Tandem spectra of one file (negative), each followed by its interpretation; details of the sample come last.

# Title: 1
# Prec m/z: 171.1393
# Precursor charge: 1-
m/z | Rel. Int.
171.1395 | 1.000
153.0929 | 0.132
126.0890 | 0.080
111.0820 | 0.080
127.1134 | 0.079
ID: Ion C10H19O2-, likely [M-H]- of C10H20O2; structure open. Retention time: 1.1 min. CE 77.

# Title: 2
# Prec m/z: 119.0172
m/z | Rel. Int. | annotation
119.0173 | 1.000 | C4H7O2S- (precursor)
76.9701 | 0.639 | CHO2S- loss of C3H6
60.9752 | 0.200 | CHOS- loss of C3H6O
59.9674 | 0.064 | 
101.0071 | 0.063 | C4H5OS- loss of H2O
109.0933 | 0.046 | 
86.1125 | 0.044 | 
ID: Best ion formula, uncertain: C4H7O2S-. Class: Sulfonyls. Confidence 0.51. Retention time: 1.1 min. CE 77.

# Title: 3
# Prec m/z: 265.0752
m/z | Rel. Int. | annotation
96.9604 | 1.000 | HO4S- loss of C10H16O2
59.0140 | 0.646 | C2H3O2-
79.9577 | 0.295 | 
96.9673 | 0.153 | 
190.1661 | 0.146 | 
ID: Best ion formula, uncertain: C10H17O6S-. Confidence 0.72. Retention time: 1.1 min. CE 77.

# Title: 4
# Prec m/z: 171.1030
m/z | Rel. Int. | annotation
171.1030 | 1.000 | C9H15O3- (precursor)
153.0927 | 0.255 | C9H13O2- loss of H2O
127.1134 | 0.193 | C8H15O- loss of CO2
56.9683 | 0.137 | 
ID: Ion C9H15O3-, likely [M-H]- of C9H16O3; structure open. Confidence 0.89. The spectrum may be mixed. Retention time: 1.2 min. CE 77.
Structure candidates for C9H16O3 [M-H]-, most likely first: 2-ethyl-4-oxoheptanoic acid, CCCC(=O)CC(CC)C(=O)O, p=0.30 | FA 9:1+1O, O=CCCCCCCCC(=O)O, p=0.09 | 4-oxononanoic acid, CCCCCC(=O)CCC(=O)O, p=0.05 | other, p=0.56

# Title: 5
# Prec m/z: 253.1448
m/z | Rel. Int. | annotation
209.1550 | 1.000 | C13H21O2- loss of CO2
210.8456 | 0.249 | 
65.0654 | 0.240 | 
107.9211 | 0.233 | 
142.9349 | 0.198 | 
ID: Ion C14H21O4-, likely [M-H]- of C14H22O4; structure open. Confidence 0.78. The spectrum may be mixed. Retention time: 1.2 min. CE 77.
Structure candidates for C14H22O4 [M-H]-, most likely first: C=C1C(=O)OC(CCCCCCCC)C1C(=O)O, p=0.36 | 4-methyl-2-octyl-5-oxo-2H-furan-3-carboxylic acid, CCCCCCCCC1OC(=O)C(C)=C1C(=O)O, p=0.03 | other, p=0.61

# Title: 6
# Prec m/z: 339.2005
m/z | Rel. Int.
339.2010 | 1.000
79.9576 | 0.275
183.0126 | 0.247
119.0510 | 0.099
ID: Reads as calcium adduct ion (CaC13H35N2O3S-). Confidence 0.50. The spectrum may be mixed. Retention time: 1.2 min. CE 77.

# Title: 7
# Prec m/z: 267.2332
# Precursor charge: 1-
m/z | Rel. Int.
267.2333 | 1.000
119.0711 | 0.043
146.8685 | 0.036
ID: Best ion formula, uncertain: C17H31O2-. This scan alone may not settle the call. Retention time: 1.2 min. CE 77.

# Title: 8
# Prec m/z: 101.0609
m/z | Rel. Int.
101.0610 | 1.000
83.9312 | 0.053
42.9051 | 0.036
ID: The ion is C5H9O2-. This scan alone may not settle the call. Retention time: 1.2 min. CE 77.

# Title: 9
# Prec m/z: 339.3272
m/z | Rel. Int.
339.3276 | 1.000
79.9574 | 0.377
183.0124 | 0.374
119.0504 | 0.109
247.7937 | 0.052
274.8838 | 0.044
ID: Best ion formula, uncertain: C22H43O2-. Retention time: 1.2 min. CE 77.

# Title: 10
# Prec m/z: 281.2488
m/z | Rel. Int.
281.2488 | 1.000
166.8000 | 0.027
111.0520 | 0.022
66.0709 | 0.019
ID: The ion is C18H33O2-. May be an in-source fragment. Retention time: 1.2 min. CE 77.

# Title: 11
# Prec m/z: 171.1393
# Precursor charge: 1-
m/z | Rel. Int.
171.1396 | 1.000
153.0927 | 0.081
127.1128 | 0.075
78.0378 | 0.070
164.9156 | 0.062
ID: Ion C10H19O2-, likely [M-H]- of C10H20O2; structure open. The spectrum may be mixed. Retention time: 1.2 min. CE 77.

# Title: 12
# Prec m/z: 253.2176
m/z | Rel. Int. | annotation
253.2177 | 1.000 | C16H29O2- (precursor)
209.1551 | 0.068 | C13H21O2- loss of C3H8
237.1743 | 0.032 | 
ID: Ion C16H29O2-, likely [M-H]- of C16H30O2; structure open. This scan alone may not settle the call. Confidence 0.73. Retention time: 1.2 min. CE 77.

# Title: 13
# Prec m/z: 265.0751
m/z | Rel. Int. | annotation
96.9602 | 1.000 | HO4S- loss of C10H16O2
59.0139 | 0.455 | C2H3O2-
79.9577 | 0.308 | 
225.1572 | 0.086 | 
70.9925 | 0.076 | 
ID: Best ion formula, uncertain: C10H17O6S-. Confidence 0.72. Retention time: 1.2 min. CE 77.

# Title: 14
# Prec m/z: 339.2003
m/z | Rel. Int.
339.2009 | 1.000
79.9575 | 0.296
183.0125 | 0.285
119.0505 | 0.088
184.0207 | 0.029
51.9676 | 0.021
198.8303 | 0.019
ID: Reads as calcium adduct ion (CaC13H35N2O3S-). Confidence 0.50. Retention time: 1.2 min. CE 77.

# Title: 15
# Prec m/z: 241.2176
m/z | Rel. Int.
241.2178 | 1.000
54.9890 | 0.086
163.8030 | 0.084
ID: The ion is C15H29O2-. This scan alone may not settle the call. Retention time: 1.2 min. CE 77.

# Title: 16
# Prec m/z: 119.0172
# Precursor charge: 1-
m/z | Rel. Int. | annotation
119.0172 | 1.000 | C4H7O2S- (precursor)
76.9702 | 0.710 | CHO2S- loss of C3H6
60.9753 | 0.149 | CHOS- loss of C3H6O
59.9674 | 0.137 | 
101.0067 | 0.114 | C4H5OS- loss of H2O
65.9258 | 0.034 | 
ID: Best ion formula, uncertain: C4H7O2S-. Class: Sulfonyls. Confidence 0.51. Retention time: 1.2 min. CE 77.

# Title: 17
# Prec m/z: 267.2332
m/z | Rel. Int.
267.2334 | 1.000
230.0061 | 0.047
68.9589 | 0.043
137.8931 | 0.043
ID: Best ion formula, uncertain: C17H31O2-. May be an in-source fragment. Retention time: 1.2 min. CE 77.

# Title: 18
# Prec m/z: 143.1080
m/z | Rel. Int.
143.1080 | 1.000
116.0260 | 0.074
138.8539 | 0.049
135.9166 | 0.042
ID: The ion is C8H15O2-. Retention time: 1.2 min. CE 77.

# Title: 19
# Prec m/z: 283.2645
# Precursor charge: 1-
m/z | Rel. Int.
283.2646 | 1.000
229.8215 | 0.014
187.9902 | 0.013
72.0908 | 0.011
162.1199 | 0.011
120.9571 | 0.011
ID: The ion is C18H35O2-. Retention time: 1.2 min. CE 77.

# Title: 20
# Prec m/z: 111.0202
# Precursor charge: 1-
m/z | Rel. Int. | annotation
41.9986 | 1.000 | CNO- loss of C3H3NO
111.0203 | 0.591 | C4H3N2O2- (precursor)
ID: The ion is C4H3N2O2-. This scan alone may not settle the call. Confidence 0.98. Retention time: 1.3 min. CE 77.

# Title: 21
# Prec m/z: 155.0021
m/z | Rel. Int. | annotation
76.9705 | 1.000 | CHO2S- loss of C2H6O3
59.0141 | 0.516 | C2H3O2- loss of CH4O3S
ID: Best ion formula, uncertain: C3H7O5S-. Confidence 0.72. Retention time: 1.3 min. CE 77.

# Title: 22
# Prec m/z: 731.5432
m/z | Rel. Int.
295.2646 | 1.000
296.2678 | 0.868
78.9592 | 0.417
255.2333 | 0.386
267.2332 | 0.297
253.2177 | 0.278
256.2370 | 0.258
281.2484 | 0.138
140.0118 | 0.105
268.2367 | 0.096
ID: [M-H]- of PE 35:1, C40H78NO8P. The selected precursor is its M+1 isotope peak. Confidence 0.92. Retention time: 1.3 min. CE 77.

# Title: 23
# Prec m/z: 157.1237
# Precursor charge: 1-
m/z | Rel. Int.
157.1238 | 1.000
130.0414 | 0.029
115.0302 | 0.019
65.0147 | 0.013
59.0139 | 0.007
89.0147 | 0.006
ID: Ion C9H17O2-, likely [M-H]- of C9H18O2; structure open. Retention time: 1.3 min. CE 77.

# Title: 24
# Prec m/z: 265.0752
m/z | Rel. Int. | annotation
96.9603 | 1.000 | HO4S- loss of C10H16O2
79.9575 | 0.298 | 
59.0140 | 0.216 | C2H3O2-
95.9527 | 0.072 | 
122.8693 | 0.027 | 
88.9277 | 0.024 | 
ID: Best ion formula, uncertain: C10H17O6S-. Confidence 0.72. Retention time: 1.3 min. CE 77.

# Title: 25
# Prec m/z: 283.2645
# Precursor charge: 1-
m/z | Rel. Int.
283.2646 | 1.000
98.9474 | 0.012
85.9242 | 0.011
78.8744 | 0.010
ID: The ion is C18H35O2-. Retention time: 1.3 min. CE 77.

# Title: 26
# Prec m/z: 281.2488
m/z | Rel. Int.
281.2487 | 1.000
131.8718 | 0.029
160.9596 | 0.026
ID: Best ion formula, uncertain: C18H33O2-. This scan alone may not settle the call. Retention time: 1.3 min. CE 77.

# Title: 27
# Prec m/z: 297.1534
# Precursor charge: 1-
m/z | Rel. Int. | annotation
297.1536 | 1.000 | C16H25O3S- (precursor)
79.9575 | 0.289 | 
183.0123 | 0.244 | C8H7O3S- loss of C8H18
119.0504 | 0.101 | C8H7O- loss of C8H18O2S
184.0208 | 0.045 | C8H8O3S-•
197.0294 | 0.017 | 
156.8812 | 0.013 | 
ID: Tentatively 4-decan-3-ylbenzenesulfonic acid, CCCCCCCC(CC)c1ccc(S(=O)(=O)O)cc1 or a related isomer (C16H26O3S, [M-H]-). Class: Benzene and substituted derivatives. Confidence 0.51. Retention time: 1.3 min. CE 77.
Structure candidates for C16H26O3S [M-H]-, most likely first: 4-decan-3-ylbenzenesulfonic acid, CCCCCCCC(CC)c1ccc(S(=O)(=O)O)cc1, p=0.26 | 4-decan-5-ylbenzenesulfonic acid, CCCCCC(CCCC)c1ccc(S(=O)(=O)O)cc1, p=0.13 | C10-LAS, CCCCCCC(CCC)c1ccc(S(=O)(=O)O)cc1, p=0.10 | 4-decan-2-ylbenzenesulfonic acid, CCCCCCCCC(C)c1ccc(S(=O)(=O)O)cc1, p=0.09 | other, p=0.42

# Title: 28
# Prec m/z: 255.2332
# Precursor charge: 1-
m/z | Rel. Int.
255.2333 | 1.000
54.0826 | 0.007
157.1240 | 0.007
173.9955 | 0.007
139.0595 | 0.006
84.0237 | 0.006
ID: Best ion formula, uncertain: C16H31O2-. May be an in-source fragment. Retention time: 1.3 min. CE 77.

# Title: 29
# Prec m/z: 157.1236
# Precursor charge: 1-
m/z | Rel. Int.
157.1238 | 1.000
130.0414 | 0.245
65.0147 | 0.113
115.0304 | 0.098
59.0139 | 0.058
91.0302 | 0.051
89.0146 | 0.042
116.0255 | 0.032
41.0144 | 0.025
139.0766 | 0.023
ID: Ion C9H17O2-, likely [M-H]- of C9H18O2; structure open. Retention time: 1.3 min. CE 77.

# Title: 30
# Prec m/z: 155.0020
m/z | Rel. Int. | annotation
76.9704 | 1.000 | CHO2S- loss of C2H6O3
53.9511 | 0.560 | 
ID: Best ion formula, uncertain: C3H7O5S-. This scan alone may not settle the call. Confidence 0.88. Retention time: 1.3 min. CE 77.

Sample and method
Species: Escherichia coli
Acquired on: Thermo Orbitrap Exploris 240
Time: 4 h
Material: bacterial cell pellet
Strain: clinical isolate
Dose: 4x MIC
Data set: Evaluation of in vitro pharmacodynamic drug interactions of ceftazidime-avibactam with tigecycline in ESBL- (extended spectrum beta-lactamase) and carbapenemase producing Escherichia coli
